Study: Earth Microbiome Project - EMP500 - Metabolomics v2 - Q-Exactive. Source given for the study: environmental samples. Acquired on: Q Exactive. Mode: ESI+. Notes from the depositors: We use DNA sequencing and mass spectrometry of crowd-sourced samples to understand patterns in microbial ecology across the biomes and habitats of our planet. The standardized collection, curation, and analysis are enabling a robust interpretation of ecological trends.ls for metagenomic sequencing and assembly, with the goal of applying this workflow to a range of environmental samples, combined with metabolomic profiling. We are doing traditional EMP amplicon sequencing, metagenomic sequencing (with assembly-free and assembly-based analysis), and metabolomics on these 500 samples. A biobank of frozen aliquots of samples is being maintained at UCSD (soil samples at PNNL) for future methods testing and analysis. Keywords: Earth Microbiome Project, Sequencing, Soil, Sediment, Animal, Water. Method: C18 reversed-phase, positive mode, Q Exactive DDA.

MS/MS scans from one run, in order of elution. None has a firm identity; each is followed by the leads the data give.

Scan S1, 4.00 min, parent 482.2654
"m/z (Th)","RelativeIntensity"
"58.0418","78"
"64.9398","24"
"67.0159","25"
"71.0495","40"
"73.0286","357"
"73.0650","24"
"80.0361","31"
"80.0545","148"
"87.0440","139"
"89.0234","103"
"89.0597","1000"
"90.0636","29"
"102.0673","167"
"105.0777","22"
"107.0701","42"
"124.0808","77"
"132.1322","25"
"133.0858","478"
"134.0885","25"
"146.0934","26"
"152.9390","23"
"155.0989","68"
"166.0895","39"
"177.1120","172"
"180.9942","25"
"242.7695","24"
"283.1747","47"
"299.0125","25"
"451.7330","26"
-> By mass alone: 133.0858 C6H13O3+, 89.0597 C4H9O2+, 89.0234 C3H5O3+, 87.0440 C4H7O2+, 73.0286 C3H5O2+. Often a marker: 133.0858 (polyethylene glycol unit), 89.0597 (polyethylene glycol unit); isomers are possible. Formula: undetermined. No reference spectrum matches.

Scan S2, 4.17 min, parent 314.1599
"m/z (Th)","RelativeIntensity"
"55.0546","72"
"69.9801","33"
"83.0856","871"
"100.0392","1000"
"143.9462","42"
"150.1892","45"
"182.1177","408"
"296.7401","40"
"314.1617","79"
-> Precursor loses C5H8O4 to 182.1177. Formula candidates: C15H24NO6+, score 0.79. Assuming C15H24NO6+: main product ions: 182.1177 C10H16NO2+, 100.0392 C4H6NO2+, 83.0856 C6H11+, 55.0546 C4H7+. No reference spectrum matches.

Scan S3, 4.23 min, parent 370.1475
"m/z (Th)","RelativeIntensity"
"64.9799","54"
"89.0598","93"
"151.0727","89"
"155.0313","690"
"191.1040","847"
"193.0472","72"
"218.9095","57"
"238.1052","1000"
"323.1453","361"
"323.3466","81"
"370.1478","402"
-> Precursor loses C5H8O4 to 238.1052. By mass alone: 89.0598 C4H9O2+. Formula candidates: C15H25NNaO8+, score 0.50. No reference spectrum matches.

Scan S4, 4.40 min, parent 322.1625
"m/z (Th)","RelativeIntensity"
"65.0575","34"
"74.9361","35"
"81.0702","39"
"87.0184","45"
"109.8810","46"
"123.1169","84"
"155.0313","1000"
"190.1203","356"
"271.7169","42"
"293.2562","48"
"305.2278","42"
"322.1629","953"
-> Precursor loses C5H8O4 to 190.1203. By mass alone: 123.1169 C9H15+. Formula candidates: C15H25NNaO5+, score 0.11. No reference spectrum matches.

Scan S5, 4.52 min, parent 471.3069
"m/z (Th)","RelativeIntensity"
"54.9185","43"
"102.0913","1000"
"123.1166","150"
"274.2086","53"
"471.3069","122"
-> Ion C24H43N2O7+, likely [M+H]+ of C24H42N2O7; structure open. This scan alone may not settle the call.
Assigned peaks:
102.0913: C5H12NO+
123.1166: C9H15+
471.3069: C24H43N2O7+ (precursor)

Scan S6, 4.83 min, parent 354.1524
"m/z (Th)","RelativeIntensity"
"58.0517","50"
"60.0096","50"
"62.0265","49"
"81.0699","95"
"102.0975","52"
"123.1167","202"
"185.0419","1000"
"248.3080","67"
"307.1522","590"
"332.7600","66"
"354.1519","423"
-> Tentative composition C15H25NNaO7+.
Assigned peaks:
81.0699: C6H9+
123.1167: C9H15+
185.0419: C6H10NaO5+
354.1519: C15H25NNaO7+ (precursor)

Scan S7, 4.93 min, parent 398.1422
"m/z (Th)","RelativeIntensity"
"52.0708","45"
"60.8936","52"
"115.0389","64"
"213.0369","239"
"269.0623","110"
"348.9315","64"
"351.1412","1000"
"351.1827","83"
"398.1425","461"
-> Formula candidates: C16H25NNaO9+, score 0.55; C22H24NO4S+, score 0.42. The first would be C16H25NO9 as [M+Na]+. Assuming C16H25NNaO9+: main product ions: 269.0623 C10H14NaO7+, 213.0369 C7H10NaO6+, 115.0389 C5H7O3+. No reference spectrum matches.

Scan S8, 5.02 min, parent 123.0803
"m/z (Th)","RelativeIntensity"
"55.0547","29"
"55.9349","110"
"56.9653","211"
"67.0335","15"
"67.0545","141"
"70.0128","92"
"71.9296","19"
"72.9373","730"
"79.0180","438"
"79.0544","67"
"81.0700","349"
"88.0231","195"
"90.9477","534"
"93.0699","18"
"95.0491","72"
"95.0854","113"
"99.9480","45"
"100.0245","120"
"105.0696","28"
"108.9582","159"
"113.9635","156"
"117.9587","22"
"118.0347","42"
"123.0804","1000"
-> Ion C8H11O+, likely [M+H]+ of C8H10O; structure open. Some main peaks are unassigned, so the spectrum may be mixed.

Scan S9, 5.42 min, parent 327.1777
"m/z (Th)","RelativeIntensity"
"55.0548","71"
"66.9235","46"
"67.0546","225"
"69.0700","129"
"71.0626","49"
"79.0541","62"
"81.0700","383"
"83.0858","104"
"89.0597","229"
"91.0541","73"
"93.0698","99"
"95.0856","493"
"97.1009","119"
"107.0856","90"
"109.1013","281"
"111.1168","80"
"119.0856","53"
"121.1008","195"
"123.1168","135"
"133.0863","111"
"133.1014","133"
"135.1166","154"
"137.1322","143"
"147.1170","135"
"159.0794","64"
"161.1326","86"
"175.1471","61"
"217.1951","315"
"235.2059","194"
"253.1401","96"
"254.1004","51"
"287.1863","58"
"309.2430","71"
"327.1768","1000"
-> By mass alone: 161.1326 C12H17+, 147.1170 C11H15+, 137.1322 C10H17+, 135.1166 C10H15+, 133.1014 C10H13+, 133.0863 C6H13O3+, 123.1168 C9H15+, 121.1008 C9H13+, 119.0856 C9H11+, 111.1168 C8H15+, 109.1013 C8H13+, 107.0856 C8H11+, 97.1009 C7H13+, 95.0856 C7H11+, 93.0698 C7H9+, 91.0541 C7H7+, 89.0597 C4H9O2+, 83.0858 C6H11+, 81.0700 C6H9+, 79.0541 C6H7+, 69.0700 C5H9+, 67.0546 C5H7+, 55.0548 C4H7+. Often a marker: 133.0863 (polyethylene glycol unit), 89.0597 (polyethylene glycol unit); isomers are possible. Formula: undetermined. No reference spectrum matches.

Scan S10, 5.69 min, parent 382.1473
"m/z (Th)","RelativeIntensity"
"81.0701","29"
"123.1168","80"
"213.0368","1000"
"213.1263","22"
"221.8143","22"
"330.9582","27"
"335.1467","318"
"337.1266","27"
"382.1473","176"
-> Tentative composition C16H25NNaO8+.
Assigned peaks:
123.1168: C9H15+
213.0368: C7H10NaO6+
382.1473: C16H25NNaO8+ (precursor)

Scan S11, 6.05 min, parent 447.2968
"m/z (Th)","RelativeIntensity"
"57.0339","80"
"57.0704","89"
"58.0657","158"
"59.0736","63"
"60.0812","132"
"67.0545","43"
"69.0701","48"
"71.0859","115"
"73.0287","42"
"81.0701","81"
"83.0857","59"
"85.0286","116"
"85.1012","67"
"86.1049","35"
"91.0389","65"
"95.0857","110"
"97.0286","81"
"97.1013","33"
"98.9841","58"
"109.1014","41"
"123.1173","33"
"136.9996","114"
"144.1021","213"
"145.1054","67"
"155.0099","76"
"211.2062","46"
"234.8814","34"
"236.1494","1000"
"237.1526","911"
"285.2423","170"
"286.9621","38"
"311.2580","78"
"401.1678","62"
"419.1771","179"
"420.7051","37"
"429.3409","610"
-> By mass alone: 144.1021 C7H14NO2+, 97.0286 C5H5O2+, 95.0857 C7H11+, 91.0389 C3H7O3+, 85.1012 C6H13+, 85.0286 C4H5O2+, 83.0857 C6H11+, 81.0701 C6H9+, 71.0859 C5H11+, 60.0812 C3H10N+, 58.0657 C3H8N+, 57.0704 C4H9+, 57.0339 C3H5O+. Formula: undetermined. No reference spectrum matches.

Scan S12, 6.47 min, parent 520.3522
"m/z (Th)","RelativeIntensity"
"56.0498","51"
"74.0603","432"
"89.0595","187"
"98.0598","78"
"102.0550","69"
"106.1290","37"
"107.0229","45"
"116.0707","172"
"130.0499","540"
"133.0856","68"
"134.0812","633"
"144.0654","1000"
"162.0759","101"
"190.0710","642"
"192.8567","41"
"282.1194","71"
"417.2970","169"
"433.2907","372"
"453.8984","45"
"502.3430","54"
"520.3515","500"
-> By mass alone: 144.0654 C6H10NO3+, 134.0812 C5H12NO3+, 130.0499 C5H8NO3+, 116.0707 C5H10NO2+, 102.0550 C4H8NO2+, 98.0598 C5H8NO+, 89.0595 C4H9O2+, 74.0603 C3H8NO+, 56.0498 C3H6N+. Often a marker: 89.0595 (polyethylene glycol unit); isomers are possible. Formula: undetermined. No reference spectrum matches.

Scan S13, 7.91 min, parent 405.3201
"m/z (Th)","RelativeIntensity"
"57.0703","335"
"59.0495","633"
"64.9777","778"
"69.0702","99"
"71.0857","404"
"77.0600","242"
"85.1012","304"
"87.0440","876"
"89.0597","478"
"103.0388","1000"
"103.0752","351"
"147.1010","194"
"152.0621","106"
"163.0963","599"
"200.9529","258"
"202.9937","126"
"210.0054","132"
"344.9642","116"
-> By mass alone: 103.0752 C5H11O2+, 103.0388 C4H7O3+, 89.0597 C4H9O2+, 87.0440 C4H7O2+, 85.1012 C6H13+, 77.0600 C3H9O2+, 71.0857 C5H11+, 69.0702 C5H9+, 59.0495 C3H7O+, 57.0703 C4H9+. Often a marker: 89.0597 (polyethylene glycol unit); isomers are possible. Formula: undetermined. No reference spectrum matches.
